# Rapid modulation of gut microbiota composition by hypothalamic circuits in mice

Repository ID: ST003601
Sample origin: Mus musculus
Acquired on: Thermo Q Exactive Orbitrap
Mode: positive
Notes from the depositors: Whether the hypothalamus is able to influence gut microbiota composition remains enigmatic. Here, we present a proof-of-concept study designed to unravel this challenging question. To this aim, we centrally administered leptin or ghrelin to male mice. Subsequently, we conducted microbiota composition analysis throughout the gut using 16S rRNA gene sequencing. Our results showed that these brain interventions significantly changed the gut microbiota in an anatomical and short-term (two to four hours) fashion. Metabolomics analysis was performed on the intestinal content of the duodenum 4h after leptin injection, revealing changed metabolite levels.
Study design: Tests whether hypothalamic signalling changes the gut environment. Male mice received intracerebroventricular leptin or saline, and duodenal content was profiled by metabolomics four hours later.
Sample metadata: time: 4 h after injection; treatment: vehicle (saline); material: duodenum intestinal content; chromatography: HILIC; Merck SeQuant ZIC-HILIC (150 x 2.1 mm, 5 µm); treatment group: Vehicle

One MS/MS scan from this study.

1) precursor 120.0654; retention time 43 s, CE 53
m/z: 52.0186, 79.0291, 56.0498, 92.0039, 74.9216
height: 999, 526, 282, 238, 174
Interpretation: Likely formula C4H9NO3 ([M+H]+, ion C4H10NO3+). The spectrum may be mixed.
Peak formulas, by exact mass: 52.0186 C3H2N+ (loss of CH8O3); 56.0498 C3H6N+ (loss of CH2O2 + H2O)
Candidates for C4H9NO3 [M+H]+, with the chance of each: threonine, CC(O)C(N)C(=O)O: 0.34; other: 0.66
